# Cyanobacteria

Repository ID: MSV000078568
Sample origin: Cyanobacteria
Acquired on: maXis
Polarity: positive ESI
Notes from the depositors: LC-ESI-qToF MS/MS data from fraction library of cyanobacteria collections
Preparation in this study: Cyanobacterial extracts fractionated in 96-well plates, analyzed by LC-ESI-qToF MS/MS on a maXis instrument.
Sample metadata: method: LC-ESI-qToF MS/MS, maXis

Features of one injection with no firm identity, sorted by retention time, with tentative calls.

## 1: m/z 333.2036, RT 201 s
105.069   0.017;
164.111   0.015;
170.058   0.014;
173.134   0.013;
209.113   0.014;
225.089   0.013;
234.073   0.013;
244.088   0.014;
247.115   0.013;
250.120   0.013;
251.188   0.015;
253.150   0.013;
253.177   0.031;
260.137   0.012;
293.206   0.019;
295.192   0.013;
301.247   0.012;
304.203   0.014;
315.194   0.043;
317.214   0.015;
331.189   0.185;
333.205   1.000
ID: Tentative composition C20H29O4+. A better scan would help confirm this.

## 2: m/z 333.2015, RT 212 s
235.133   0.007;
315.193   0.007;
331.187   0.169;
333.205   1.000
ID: Tentative composition C18H30NaO4+. This ion alone may not settle the call.

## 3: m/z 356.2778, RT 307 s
118.086   0.158 = C5H12NO2+;
118.109   0.071;
119.086   0.067 = C9H11+;
122.979   0.070;
200.117   0.058;
219.088   0.066;
226.163   0.067;
255.111   0.062;
264.139   0.073;
267.207   0.058 = C20H27+;
275.939   0.061;
277.028   0.058;
278.247   0.187 = C18H32NO+;
293.122   0.063;
310.354   0.063;
313.189   0.063;
324.175   0.071;
324.253   1.000 = C19H34NO3+;
325.256   0.283;
334.095   0.075;
354.238   0.084;
356.279   0.198 = precursor
ID: Tentative composition C20H38NO4+.

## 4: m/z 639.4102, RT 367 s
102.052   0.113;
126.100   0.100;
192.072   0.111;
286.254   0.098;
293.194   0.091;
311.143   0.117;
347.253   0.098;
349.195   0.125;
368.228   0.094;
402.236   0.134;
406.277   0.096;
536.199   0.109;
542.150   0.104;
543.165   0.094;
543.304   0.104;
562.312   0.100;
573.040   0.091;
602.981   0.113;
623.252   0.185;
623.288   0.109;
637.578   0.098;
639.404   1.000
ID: Tentative composition C33H60NaO10+. This ion alone may not settle the call.

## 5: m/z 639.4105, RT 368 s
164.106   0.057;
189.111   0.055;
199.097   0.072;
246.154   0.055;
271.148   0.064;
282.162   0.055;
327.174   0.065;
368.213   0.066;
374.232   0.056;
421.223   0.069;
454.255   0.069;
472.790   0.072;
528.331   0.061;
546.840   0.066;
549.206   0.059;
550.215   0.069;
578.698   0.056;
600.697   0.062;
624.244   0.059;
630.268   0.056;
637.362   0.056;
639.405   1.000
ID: Tentative composition C33H60NaO10+. This ion alone may not settle the call.

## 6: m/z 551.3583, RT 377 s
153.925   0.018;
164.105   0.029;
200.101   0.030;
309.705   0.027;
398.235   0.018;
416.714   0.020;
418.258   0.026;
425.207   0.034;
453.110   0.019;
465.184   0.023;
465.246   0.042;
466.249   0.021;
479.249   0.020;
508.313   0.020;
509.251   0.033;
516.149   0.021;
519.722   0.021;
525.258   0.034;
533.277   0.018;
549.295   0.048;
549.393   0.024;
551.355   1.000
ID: Tentative composition C29H52NaO8+. This ion alone may not settle the call.

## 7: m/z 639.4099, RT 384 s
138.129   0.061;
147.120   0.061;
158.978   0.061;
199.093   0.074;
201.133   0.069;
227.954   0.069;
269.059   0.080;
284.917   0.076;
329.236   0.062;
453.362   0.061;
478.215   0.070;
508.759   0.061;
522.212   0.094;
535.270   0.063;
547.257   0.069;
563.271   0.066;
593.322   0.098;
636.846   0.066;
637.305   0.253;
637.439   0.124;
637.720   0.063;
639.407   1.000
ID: Tentative composition C33H60NaO10+. This ion alone may not settle the call.

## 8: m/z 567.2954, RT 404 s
121.092   0.046;
167.087   0.056 = C13H11+;
251.125   0.047 = C14H19O4+;
277.186   0.045 = C11H25N4O4+;
281.165   0.048 = C18H21N2O+;
314.167   0.050 = C21H20N3+;
319.138   0.051 = C15H19N4O4+;
421.241   0.095 = C28H29N4+;
422.242   0.087 = C25H32N3O3+;
434.241   0.048 = C26H32N3O3+;
465.230   0.072 = C29H29N4O2+;
466.231   0.050 = C33H28N3+;
479.243   0.089 = C30H31N4O2+;
494.267   0.142 = C33H36NO3+;
507.270   0.065 = C32H35N4O2+;
547.587   0.050;
550.214   0.063;
551.314   0.050;
565.123   0.060;
565.240   0.116;
565.367   0.177;
567.295   1.000 = precursor
ID: Likely formula C34H38N4O4 ([M+H]+, ion C34H39N4O4+). Likely class: Tetrapyrroles and derivatives. A better scan would help confirm this.

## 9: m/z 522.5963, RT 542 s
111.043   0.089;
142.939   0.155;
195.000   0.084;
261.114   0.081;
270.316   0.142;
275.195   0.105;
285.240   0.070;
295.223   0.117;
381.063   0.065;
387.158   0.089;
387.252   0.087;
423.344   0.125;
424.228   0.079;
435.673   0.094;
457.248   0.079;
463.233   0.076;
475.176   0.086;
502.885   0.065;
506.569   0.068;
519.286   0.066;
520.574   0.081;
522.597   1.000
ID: Tentative composition C36H76N+.

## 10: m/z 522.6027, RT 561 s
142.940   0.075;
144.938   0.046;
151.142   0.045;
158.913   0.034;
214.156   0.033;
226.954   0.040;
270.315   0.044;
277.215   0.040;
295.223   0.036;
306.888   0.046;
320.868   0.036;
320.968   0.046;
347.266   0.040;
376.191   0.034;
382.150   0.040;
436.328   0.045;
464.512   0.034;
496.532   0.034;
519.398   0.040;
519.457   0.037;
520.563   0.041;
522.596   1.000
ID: Tentative composition C36H76N+. A better scan would help confirm this.

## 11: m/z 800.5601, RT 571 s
226.953   0.095;
280.112   0.057 = C21H14N+;
347.236   0.057 = C25H31O+;
351.300   0.051 = C26H39+;
398.296   0.051;
399.174   0.055;
401.061   0.055;
430.921   0.055;
432.272   0.062;
439.221   0.061;
442.304   0.058 = C20H44NO9+;
525.327   0.051 = C25H49O11+;
624.516   0.203 = C37H70NO6+;
625.523   0.130 = C41H69O4+;
634.502   0.053 = C38H68NO6+;
650.779   0.052;
719.816   0.051;
773.813   0.057;
797.021   0.057;
797.528   0.067;
798.520   0.056;
800.549   1.000 = precursor
ID: Tentative composition C43H78NO12+. This ion alone may not settle the call.

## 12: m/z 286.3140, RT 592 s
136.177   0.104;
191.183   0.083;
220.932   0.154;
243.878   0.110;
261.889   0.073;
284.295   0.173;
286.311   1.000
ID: Ion formula C18H40NO+; adduct and structure open. A better scan would help confirm this.

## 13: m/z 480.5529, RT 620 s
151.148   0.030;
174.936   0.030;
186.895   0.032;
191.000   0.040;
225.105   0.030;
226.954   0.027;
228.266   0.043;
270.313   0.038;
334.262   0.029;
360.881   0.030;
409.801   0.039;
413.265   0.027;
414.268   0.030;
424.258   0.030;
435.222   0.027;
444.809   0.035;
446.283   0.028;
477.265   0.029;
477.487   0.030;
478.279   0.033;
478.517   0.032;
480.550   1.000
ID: Tentative composition C33H70N+. A better scan would help confirm this.

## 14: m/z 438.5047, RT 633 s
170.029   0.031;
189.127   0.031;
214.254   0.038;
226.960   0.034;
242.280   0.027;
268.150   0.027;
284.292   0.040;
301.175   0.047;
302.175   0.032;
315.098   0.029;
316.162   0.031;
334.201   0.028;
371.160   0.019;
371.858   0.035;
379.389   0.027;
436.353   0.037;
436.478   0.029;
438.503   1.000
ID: Tentative composition C30H64N+. A better scan would help confirm this.

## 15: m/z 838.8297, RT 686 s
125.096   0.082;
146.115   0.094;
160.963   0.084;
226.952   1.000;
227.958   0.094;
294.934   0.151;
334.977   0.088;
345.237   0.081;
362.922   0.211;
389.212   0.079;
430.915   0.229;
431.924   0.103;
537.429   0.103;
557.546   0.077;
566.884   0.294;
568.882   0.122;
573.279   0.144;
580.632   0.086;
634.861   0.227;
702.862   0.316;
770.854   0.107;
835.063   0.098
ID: Probably not a sample metabolite as such: salt cluster ion, C12H8O20F6Na11+. A better scan would help confirm this.

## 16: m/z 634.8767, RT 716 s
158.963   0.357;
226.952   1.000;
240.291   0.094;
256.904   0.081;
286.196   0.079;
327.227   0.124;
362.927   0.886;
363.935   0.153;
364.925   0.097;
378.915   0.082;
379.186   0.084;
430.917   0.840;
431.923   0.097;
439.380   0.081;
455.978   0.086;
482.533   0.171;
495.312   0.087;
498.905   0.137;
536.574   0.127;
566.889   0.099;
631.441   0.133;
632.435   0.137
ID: Reads as inorganic or metal-containing ion.

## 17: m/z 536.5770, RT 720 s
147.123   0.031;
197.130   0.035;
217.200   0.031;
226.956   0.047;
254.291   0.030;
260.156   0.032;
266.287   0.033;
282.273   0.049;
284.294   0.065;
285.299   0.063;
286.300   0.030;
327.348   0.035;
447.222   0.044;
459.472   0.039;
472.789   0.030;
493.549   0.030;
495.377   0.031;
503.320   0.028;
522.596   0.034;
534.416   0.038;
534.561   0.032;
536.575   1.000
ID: Tentative composition C36H74NO+. A better scan would help confirm this.
